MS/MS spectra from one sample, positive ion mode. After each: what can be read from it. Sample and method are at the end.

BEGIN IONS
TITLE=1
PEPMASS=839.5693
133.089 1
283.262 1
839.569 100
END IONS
Best ion formula, uncertain: C41H84NaO15+. A better scan would help confirm this. Retention 8.6 min.
Assigned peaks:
839.569: C41H84NaO15+ (precursor)
283.262: C18H35O2+
Candidates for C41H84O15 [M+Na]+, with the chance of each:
CCCCCCCCCCCCCOCCOCCOCCOCCOCCOCCOCCOCCOCCOCCOCCOCCOCCOCCO (29%)
CC(C)CCCCCCCCCCOCCOCCOCCOCCOCCOCCOCCOCCOCCOCCOCCOCCOCCOCCO (3%)
not listed (68%)

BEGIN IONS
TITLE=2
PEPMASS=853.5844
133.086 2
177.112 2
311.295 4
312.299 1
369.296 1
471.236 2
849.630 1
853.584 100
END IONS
C42H86NaO15+; most likely C42H86O15 as [M+Na]+. No structure assigned. This ion alone may not settle the call. Retention 9.2 min.
Assigned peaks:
853.584: C42H86NaO15+ (precursor)
311.295: C20H39O2+

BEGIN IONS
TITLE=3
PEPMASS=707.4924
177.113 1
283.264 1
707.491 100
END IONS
Tentatively CCCCCCCCCCCCCOCCOCCOCCOCCOCCOCCOCCOCCOCCOCCOCCO or a related isomer (C35H72O12, [M+Na]+). Class: Organooxygen compounds. This ion alone may not settle the call. Retention 8.7 min.
Assigned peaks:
707.491: C35H72NaO12+ (precursor)
283.264: C18H35O2+

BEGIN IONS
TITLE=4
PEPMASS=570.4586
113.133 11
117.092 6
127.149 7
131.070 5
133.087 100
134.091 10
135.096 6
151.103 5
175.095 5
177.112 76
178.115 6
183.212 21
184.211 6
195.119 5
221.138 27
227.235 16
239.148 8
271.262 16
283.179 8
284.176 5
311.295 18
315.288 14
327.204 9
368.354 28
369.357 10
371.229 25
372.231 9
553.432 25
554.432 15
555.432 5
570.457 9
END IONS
C29H64NO9+; most likely C29H60O9 as [M+NH4]+. No structure assigned. Class: Organooxygen compounds. Retention 8.9 min.
Assigned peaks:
570.457: C29H64NO9+ (precursor)
554.432: C28H60NO9+ (loss of CH4)
553.432: C29H61O9+ (loss of NH3)
371.229: C16H35O9+ (loss of C13H29N)
327.204: C14H31O8+
311.295: C20H39O2+
271.262: C17H35O2+
239.148: C10H23O6+
227.235: C15H31O+
221.138: C10H21O5+
183.212: C13H27+
175.095: C8H15O4+
131.070: C6H11O3+
127.149: C9H19+
117.092: C6H13O2+
113.133: C8H17+
Candidates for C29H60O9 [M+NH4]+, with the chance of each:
CCCCCCCCCCCCCOCCOCCOCCOCCOCCOCCOCCOCCO (32%)
CC(C)CCCCCCCCCCOCCOCCOCCOCCOCCOCCOCCOCCO (7%)
not listed (61%)

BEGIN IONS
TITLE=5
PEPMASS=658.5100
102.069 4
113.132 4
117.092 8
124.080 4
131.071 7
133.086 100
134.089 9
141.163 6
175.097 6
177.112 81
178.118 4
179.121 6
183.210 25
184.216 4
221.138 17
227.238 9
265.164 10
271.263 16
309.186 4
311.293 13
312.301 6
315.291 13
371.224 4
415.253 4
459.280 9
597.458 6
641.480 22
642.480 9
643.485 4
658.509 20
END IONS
Tentatively C13-Alcohol-10-ethoxylate, CCCCCCCCCCCCCOCCOCCOCCOCCOCCOCCOCCOCCOCCOCCO or a related isomer (C33H68O11, [M+NH4]+). Class: Organooxygen compounds. Retention 8.9 min.
Assigned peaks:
658.509: C33H72NO11+ (precursor)
642.480: C32H68NO11+ (loss of CH4)
641.480: C33H69O11+ (loss of NH3)
597.458: C31H65O10+ (loss of C2H7NO)
459.280: C20H43O11+ (loss of C13H29N)
415.253: C18H39O10+
371.224: C16H35O9+
315.291: C19H39O3+
311.293: C20H39O2+
309.186: C21H25O2+
271.263: C17H35O2+
265.164: C12H25O6+
227.238: C15H31O+
221.138: C10H21O5+
183.210: C13H27+
175.097: C8H15O4+
141.163: C10H21+
131.071: C6H11O3+
117.092: C6H13O2+
Candidates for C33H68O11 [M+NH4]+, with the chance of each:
C13-Alcohol-10-ethoxylate, CCCCCCCCCCCCCOCCOCCOCCOCCOCCOCCOCCOCCOCCOCCO (41%)
CC(C)CCCCCCCCCCOCCOCCOCCOCCOCCOCCOCCOCCOCCOCCO (4%)
not listed (55%)

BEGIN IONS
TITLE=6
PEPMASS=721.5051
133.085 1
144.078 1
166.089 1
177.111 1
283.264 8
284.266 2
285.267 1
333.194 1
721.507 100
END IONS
C36H74NaO12+; most likely C36H74O12 as [M+Na]+. No structure assigned. This ion alone may not settle the call. Retention 9.3 min.
Assigned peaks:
721.507: C36H74NaO12+ (precursor)
333.194: C16H29O7+
283.264: C18H35O2+

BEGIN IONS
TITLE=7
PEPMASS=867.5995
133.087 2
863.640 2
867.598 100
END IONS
Tentatively CCCCCCCCCCCCCCCOCCOCCOCCOCCOCCOCCOCCOCCOCCOCCOCCOCCOCCOCCO or a related isomer (C43H88O15, [M+Na]+). A better scan would help confirm this. Retention 9.6 min.
Candidates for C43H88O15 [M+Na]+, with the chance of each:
CCCCCCCCCCCCCCCOCCOCCOCCOCCOCCOCCOCCOCCOCCOCCOCCOCCOCCOCCO (52%)
not listed (48%)

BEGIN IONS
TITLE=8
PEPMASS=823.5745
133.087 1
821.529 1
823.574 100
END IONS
C41H84NaO14+; most likely C41H84O14 as [M+Na]+. No structure assigned. Class: Organooxygen compounds. This ion alone may not settle the call. Retention 9.7 min.

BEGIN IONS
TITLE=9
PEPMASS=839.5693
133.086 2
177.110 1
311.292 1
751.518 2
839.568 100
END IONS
Best ion formula, uncertain: C41H84NaO15+. A better scan would help confirm this. Retention 8.8 min.
Assigned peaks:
839.568: C41H84NaO15+ (precursor)
311.292: C20H39O2+
Candidates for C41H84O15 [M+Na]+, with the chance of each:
CCCCCCCCCCCCCOCCOCCOCCOCCOCCOCCOCCOCCOCCOCCOCCOCCOCCOCCO (29%)
CC(C)CCCCCCCCCCOCCOCCOCCOCCOCCOCCOCCOCCOCCOCCOCCOCCOCCOCCO (3%)
not listed (68%)

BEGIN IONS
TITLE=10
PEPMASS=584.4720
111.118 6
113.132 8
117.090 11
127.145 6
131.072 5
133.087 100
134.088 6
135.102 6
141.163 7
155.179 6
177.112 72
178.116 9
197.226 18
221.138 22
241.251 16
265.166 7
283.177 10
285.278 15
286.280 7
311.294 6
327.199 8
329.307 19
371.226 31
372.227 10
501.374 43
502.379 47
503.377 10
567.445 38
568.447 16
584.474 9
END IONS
Tentatively CCCCCCCCCCCCCCOCCOCCOCCOCCOCCOCCOCCOCCO or a related isomer (C30H62O9, [M+NH4]+). Class: Organooxygen compounds. Retention 9.4 min.
Assigned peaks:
584.474: C30H66NO9+ (precursor)
567.445: C30H63O9+ (loss of NH3)
371.226: C16H35O9+
327.199: C14H31O8+
311.294: C20H39O2+
285.278: C18H37O2+
283.177: C12H27O7+
265.166: C12H25O6+
241.251: C16H33O+
221.138: C10H21O5+
197.226: C14H29+
155.179: C11H23+
141.163: C10H21+
135.102: C6H15O3+
131.072: C6H11O3+
117.090: C6H13O2+
113.132: C8H17+
111.118: C8H15+
Candidates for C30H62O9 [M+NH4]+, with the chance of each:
CCCCCCCCCCCCCCOCCOCCOCCOCCOCCOCCOCCOCCO (41%)
not listed (59%)

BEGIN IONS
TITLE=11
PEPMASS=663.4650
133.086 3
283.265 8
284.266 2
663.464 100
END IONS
C33H68NaO11+; most likely C33H68O11 as [M+Na]+. No structure assigned. This ion alone may not settle the call. Retention 8.6 min.
Assigned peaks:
663.464: C33H68NaO11+ (precursor)
283.265: C18H35O2+

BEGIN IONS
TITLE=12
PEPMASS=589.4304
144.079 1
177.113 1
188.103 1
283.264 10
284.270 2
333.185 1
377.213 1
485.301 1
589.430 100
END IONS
Best ion formula, uncertain: C32H61O9+. A better scan would help confirm this. Retention 9.4 min.
Assigned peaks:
589.430: C32H61O9+ (precursor)
377.213: C18H33O8+
283.264: C18H35O2+
Candidates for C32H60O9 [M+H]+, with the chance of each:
C=C(C)C(=O)OCCOCCOCCOCCOCCOCCOC(=O)CCCCCCCCCCCCCCC (16%)
not listed (84%)

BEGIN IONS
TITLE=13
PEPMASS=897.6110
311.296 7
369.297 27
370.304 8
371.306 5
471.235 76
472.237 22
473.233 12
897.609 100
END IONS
Best ion formula, uncertain: C44H90NaO16+. This ion alone may not settle the call. Retention 9.2 min.
Assigned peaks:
897.609: C44H90NaO16+ (precursor)
311.296: C20H39O2+

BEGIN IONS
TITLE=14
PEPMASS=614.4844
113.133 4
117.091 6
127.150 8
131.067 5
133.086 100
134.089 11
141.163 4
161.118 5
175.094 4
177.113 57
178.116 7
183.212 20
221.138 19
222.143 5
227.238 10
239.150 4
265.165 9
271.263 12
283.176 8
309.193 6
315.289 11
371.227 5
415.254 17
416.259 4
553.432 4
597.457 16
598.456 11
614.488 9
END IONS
Tentatively CCCCCCCCCCCCCOCCOCCOCCOCCOCCOCCOCCOCCOCCO or a related isomer (C31H64O10, [M+NH4]+). Class: Organooxygen compounds. Retention 8.9 min.
Assigned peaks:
614.488: C31H68NO10+ (precursor)
598.456: C30H64NO10+ (loss of CH4)
597.457: C31H65O10+ (loss of NH3)
553.432: C29H61O9+ (loss of C2H7NO)
415.254: C18H39O10+ (loss of C13H29N)
371.227: C16H35O9+
315.289: C19H39O3+
283.176: C12H27O7+
271.263: C17H35O2+
265.165: C12H25O6+
227.238: C15H31O+
221.138: C10H21O5+
183.212: C13H27+
161.118: C8H17O3+
127.150: C9H19+
117.091: C6H13O2+
113.133: C8H17+
Candidates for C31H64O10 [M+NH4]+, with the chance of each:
CCCCCCCCCCCCCOCCOCCOCCOCCOCCOCCOCCOCCOCCO (37%)
CC(C)CCCCCCCCCCOCCOCCOCCOCCOCCOCCOCCOCCOCCO (6%)
CCCCCCCCCCC(C)COCCOCCOCCOCCOCCOCCOCCOCCOCCO (4%)
not listed (53%)

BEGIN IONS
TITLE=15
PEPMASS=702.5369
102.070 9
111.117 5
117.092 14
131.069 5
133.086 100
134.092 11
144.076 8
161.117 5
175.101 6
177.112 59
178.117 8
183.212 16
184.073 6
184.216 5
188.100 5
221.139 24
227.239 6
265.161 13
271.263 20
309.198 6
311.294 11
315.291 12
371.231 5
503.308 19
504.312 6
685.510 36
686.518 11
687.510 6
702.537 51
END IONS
C35H76NO12+; most likely C35H72O12 as [M+NH4]+. No structure assigned. Class: Organooxygen compounds. Retention 8.8 min.
Assigned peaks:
702.537: C35H76NO12+ (precursor)
685.510: C35H73O12+ (loss of NH3)
503.308: C22H47O12+ (loss of C13H29N)
315.291: C19H39O3+
311.294: C20H39O2+
271.263: C17H35O2+
265.161: C19H21O+
227.239: C15H31O+
221.139: C10H21O5+
183.212: C13H27+
161.117: C8H17O3+
131.069: C6H11O3+
117.092: C6H13O2+
111.117: C8H15+
Candidates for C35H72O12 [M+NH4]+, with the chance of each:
CCCCCCCCCCCCCOCCOCCOCCOCCOCCOCCOCCOCCOCCOCCOCCO (32%)
CC(C)CCCCCCCCCCOCCOCCOCCOCCOCCOCCOCCOCCOCCOCCOCCO (4%)
not listed (64%)

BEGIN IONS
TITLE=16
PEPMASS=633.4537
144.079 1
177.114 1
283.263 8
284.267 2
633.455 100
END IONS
Best ion formula, uncertain: C32H66NaO10+. This ion alone may not settle the call. Retention 9.4 min.
Assigned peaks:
633.455: C32H66NaO10+ (precursor)
283.263: C18H35O2+

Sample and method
Organism listed for the study: Homo sapiens
Mass spectrometer: maXis
This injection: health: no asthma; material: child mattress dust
Project: Mattress Dust
